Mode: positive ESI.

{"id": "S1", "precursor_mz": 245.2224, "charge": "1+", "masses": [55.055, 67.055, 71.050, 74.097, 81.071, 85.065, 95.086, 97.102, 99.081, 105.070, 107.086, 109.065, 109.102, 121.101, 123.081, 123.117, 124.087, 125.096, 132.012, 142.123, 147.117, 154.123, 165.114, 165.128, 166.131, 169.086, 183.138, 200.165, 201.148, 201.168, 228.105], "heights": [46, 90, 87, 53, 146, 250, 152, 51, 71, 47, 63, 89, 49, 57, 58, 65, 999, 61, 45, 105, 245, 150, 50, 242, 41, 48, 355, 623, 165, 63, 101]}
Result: Neutral losses: C2H7N to 200.165. Small ions: 142.123 C8H16NO+, 123.117 C9H15+, 99.081 C6H11O+, 97.102 C7H13+, 85.065 C5H9O+. tR 3.5 min.

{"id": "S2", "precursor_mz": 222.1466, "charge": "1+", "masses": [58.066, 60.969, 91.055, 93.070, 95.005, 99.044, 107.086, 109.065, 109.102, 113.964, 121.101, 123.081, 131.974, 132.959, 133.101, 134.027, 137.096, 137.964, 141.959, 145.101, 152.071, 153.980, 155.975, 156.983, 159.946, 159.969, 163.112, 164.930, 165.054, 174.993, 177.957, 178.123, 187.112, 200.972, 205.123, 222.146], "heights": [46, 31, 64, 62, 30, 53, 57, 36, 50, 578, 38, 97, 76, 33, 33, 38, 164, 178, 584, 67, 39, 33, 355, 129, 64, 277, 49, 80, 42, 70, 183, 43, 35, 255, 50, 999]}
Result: Likely inorganic or metal-containing ion. A better scan would help confirm this. tR 3.5 min.

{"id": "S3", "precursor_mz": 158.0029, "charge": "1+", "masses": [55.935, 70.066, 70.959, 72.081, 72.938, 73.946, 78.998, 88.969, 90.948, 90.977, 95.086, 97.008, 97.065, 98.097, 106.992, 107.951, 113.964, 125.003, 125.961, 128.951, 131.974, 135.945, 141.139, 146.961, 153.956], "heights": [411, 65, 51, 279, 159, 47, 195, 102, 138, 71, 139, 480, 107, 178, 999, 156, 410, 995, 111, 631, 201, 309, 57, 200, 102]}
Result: Unassigned. tR 3.5 min.

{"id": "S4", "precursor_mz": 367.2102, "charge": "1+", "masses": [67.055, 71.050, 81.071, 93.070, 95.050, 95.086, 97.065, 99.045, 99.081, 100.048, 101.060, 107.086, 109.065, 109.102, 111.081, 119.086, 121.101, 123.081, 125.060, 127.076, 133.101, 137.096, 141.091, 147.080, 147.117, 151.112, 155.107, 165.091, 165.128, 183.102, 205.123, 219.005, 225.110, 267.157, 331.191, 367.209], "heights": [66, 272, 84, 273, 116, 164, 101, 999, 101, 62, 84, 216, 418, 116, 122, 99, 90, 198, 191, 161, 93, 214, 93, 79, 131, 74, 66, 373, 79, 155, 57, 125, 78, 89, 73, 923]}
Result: Formula candidates: C18H32NaO6+ 0.10. Small ions: 165.128 C11H17O+, 155.107 C9H15O2+, 151.112 C10H15O+, 147.117 C11H15+, 137.096 C9H13O+, 133.101 C10H13+, 127.076 C7H11O2+, 125.060 C7H9O2+, 123.081 C8H11O+, 121.101 C9H13+, 119.086 C9H11+, 111.081 C7H11O+, 109.102 C8H13+, 109.065 C7H9O+, 107.086 C8H11+, 101.060 C5H9O2+, 99.081 C6H11O+, 99.045 C5H7O2+, 97.065 C6H9O+, 95.086 C7H11+, 95.050 C6H7O+, 93.070 C7H9+, 81.071 C6H9+. tR 3.5 min.

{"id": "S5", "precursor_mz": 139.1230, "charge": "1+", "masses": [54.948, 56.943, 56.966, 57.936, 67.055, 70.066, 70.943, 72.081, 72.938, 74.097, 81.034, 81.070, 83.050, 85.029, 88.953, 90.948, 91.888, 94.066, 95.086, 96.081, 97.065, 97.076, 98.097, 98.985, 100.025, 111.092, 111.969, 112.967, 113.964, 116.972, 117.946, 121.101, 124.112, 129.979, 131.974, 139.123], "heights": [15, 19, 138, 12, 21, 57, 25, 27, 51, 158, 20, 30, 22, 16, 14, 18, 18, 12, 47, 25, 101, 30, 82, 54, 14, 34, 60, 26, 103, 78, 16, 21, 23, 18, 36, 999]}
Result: Tentative composition C8H15N2+. The call may need more than this one scan. tR 3.5 min.

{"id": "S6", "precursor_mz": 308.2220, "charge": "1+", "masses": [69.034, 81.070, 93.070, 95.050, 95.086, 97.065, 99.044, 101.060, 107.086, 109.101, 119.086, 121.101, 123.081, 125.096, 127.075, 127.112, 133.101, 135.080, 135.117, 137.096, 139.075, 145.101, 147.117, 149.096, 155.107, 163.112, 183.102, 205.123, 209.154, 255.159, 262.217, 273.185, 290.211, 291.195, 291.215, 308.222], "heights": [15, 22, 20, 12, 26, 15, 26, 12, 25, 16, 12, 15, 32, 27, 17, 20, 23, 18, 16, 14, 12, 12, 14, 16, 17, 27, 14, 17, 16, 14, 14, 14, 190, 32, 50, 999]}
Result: The ion is C18H30NO3+. tR 3.5 min.

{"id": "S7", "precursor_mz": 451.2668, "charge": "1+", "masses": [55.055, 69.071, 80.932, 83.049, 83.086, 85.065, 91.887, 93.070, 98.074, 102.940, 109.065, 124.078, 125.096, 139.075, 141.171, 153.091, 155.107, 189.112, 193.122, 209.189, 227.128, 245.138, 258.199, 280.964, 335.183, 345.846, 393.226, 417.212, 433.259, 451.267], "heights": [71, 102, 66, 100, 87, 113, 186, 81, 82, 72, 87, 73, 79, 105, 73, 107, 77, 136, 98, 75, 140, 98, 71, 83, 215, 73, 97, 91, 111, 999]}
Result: Tentative composition C21H35N6O5+. The call may need more than this one scan. tR 3.5 min.
Peak formulas, by exact mass: m/z 55.055 C4H7+ | m/z 69.071 C5H9+ | m/z 83.049 C5H7O+ | m/z 83.086 C6H11+ | m/z 85.065 C5H9O+ | m/z 93.070 C7H9+ | m/z 109.065 C7H9O+ | m/z 125.096 C8H13O+ | m/z 139.075 C8H11O2+ | m/z 153.091 C9H13O2+ | m/z 155.107 C9H15O2+ | m/z 189.112 C9H17O4+ | m/z 193.122 C12H17O2+ | m/z 227.128 C12H19O4+ | m/z 335.183 C15H23N6O3+ | m/z 393.226 C18H29N6O4+ | m/z 451.267 C21H35N6O5+ precursor

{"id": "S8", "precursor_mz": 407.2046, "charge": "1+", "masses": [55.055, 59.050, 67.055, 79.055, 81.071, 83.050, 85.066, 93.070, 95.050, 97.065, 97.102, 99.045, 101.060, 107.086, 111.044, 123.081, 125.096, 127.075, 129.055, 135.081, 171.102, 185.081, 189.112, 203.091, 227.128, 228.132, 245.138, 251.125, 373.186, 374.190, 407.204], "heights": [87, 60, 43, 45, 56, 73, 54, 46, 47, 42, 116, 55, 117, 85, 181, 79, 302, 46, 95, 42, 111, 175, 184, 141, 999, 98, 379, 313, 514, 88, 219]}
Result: Ion C20H32NaO7+, likely [M+Na]+ of C20H32O7; structure open. A better scan would help confirm this. tR 3.5 min.
Peak formulas, by exact mass: m/z 55.055 C4H7+ | m/z 59.050 C3H7O+ | m/z 67.055 C5H7+ | m/z 79.055 C6H7+ | m/z 81.071 C6H9+ | m/z 83.050 C5H7O+ | m/z 85.066 C5H9O+ | m/z 93.070 C7H9+ | m/z 95.050 C6H7O+ | m/z 97.065 C6H9O+ | m/z 97.102 C7H13+ | m/z 99.045 C5H7O2+ | m/z 101.060 C5H9O2+ | m/z 107.086 C8H11+ | m/z 111.044 C6H7O2+ | m/z 123.081 C8H11O+ | m/z 125.096 C8H13O+ | m/z 127.075 C7H11O2+ | m/z 129.055 C6H9O3+ | m/z 135.081 C9H11O+ | m/z 171.102 C9H15O3+ | m/z 185.081 C9H13O4+ | m/z 189.112 C9H17O4+ | m/z 227.128 C12H19O4+ | m/z 245.138 C12H21O5+ | m/z 251.125 C12H20NaO4+ | m/z 407.204 C20H32NaO7+ precursor

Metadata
Species: Homo sapiens
Acquired on: Q Exactive
Study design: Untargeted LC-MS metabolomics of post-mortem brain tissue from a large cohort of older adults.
Run details: material: brain tissue
Project: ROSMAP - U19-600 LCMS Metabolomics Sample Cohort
